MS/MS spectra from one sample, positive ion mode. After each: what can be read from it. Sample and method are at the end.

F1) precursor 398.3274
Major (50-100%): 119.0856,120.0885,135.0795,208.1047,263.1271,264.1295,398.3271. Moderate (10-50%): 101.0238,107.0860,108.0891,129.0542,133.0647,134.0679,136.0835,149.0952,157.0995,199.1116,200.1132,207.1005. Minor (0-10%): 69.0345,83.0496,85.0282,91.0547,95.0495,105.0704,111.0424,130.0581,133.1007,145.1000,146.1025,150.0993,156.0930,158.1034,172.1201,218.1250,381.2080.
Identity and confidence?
Ion formula probably C23H44NO4+. It comes off at 69 s.

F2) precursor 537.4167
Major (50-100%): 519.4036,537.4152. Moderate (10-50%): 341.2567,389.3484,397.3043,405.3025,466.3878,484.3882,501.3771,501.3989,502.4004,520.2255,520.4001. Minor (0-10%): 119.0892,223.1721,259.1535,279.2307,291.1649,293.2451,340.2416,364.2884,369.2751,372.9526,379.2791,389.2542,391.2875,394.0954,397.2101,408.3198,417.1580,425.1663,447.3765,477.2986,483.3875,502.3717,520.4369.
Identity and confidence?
Losses from the precursor: 2 H2O to 501.3989, 3 H2O to 483.3875. It comes off at 70 s.

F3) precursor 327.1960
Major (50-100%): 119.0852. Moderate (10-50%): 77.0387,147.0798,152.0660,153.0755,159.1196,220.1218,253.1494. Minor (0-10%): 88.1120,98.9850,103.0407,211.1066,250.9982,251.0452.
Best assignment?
Ion formula probably C21H27O3+. This scan alone may not settle the call. (p = 0.70). It comes off at 71 s.

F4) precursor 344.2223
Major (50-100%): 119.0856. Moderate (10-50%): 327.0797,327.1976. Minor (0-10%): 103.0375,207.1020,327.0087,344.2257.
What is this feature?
Losses from the precursor: NH3 to 327.1976. Small ions: 119.0856 C9H11+. It comes off at 71 s.

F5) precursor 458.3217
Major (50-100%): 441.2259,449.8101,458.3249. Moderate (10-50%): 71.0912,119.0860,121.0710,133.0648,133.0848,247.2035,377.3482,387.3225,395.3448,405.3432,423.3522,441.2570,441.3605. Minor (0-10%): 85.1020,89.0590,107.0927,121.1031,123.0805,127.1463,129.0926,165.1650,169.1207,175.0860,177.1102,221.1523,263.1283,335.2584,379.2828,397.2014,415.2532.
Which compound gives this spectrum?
Small ions: 119.0860 C9H11+, 89.0590 C4H9O2+, 85.1020 C6H13+. It comes off at 72 s.

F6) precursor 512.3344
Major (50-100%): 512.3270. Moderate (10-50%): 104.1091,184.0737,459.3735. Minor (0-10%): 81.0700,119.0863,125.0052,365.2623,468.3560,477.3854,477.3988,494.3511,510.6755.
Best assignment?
Small ions: 119.0863 C9H11+, 81.0700 C6H9+. It comes off at 72 s.

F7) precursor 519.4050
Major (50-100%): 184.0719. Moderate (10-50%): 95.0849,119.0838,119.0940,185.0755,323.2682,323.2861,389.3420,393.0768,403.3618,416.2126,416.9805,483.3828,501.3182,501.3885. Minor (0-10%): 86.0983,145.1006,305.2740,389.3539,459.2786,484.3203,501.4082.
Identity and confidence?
Small ions: 145.1006 C11H13+, 95.0849 C7H11+. It comes off at 72 s.

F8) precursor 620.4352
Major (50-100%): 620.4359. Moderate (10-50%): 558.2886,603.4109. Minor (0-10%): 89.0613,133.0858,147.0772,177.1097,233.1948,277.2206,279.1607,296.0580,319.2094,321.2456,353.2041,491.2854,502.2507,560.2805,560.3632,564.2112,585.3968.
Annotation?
Losses from the precursor: NH3 to 603.4109. Ion formula probably C32H62NO10+. This scan alone may not settle the call. It comes off at 72 s.

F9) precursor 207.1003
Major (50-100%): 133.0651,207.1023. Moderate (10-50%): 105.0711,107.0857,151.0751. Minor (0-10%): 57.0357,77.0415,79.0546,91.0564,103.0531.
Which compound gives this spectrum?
Composition C12H15O3+; not identified further. This scan alone may not settle the call. (p = 0.92). It comes off at 73 s.

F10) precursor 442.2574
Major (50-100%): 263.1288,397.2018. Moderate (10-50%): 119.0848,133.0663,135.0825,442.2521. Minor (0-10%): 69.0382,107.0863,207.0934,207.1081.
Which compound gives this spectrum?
Losses from the precursor: C2H7N to 397.2018. Ion formula probably C26H36NO5+. (p = 0.56). It comes off at 74 s.

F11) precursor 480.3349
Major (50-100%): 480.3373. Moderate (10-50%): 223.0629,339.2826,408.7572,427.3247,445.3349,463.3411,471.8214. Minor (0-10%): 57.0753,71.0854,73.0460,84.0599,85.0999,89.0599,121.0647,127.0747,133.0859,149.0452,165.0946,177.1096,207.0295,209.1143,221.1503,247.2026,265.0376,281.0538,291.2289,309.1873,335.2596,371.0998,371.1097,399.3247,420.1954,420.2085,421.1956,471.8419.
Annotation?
Small ions: 89.0599 C4H9O2+, 71.0854 C5H11+. Possible markers: 89.0599 (polyethylene glycol unit). It comes off at 74 s.

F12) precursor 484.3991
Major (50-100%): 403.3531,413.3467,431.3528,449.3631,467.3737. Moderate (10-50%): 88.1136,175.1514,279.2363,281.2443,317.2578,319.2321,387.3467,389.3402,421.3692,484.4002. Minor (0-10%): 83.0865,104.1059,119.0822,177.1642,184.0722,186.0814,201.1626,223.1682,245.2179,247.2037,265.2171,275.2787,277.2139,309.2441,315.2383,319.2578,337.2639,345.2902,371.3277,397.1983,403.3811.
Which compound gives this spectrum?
Losses from the precursor: NH3 to 467.3737, H2O + NH3 to 449.3631. Ion formula probably C28H54NO5+. (p = 0.69). It comes off at 74 s.

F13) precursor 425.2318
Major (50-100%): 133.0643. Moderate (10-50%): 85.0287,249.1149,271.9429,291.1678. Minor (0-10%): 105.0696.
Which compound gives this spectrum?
Small ions: 105.0696 C8H9+, 85.0287 C4H5O2+. It comes off at 76 s.

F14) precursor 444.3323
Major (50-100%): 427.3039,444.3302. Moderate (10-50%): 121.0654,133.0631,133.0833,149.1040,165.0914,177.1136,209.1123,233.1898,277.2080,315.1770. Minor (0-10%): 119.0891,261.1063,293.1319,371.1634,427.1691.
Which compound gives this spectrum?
Tentatively CC(C)(C)CC(C)(C)c1ccc(OCCOCCOCCOCCOCCO)cc1 (C24H42O6, [M+NH4]+). Class: Benzene and substituted derivatives. This scan alone may not settle the call. (p = 0.70). It comes off at 76 s.
Candidates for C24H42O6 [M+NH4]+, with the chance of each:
CC(C)(C)CC(C)(C)c1ccc(OCCOCCOCCOCCOCCO)cc1 (0.70)
CCCCCC(C)(C)c1ccc(OCCOCCOCCOCCOCCO)cc1 (0.03)
other (0.27)

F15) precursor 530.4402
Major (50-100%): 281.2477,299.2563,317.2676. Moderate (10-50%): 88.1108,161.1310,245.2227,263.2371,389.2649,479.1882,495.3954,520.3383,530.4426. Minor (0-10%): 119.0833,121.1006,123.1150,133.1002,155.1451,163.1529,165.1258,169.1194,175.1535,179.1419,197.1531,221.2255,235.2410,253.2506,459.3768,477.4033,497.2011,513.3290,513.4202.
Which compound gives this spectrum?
Ion C30H60NO6+, likely [M+NH4]+ of C30H56O6; structure open. (p = 0.82). It comes off at 77 s.

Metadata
Species: Homo sapiens
Time: visit 4
Material: plasma
Clinical group: metabolic syndrome
Title: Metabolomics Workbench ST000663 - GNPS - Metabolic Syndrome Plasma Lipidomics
Tags: Metabolomics Workbench, ST000663, MS analysis
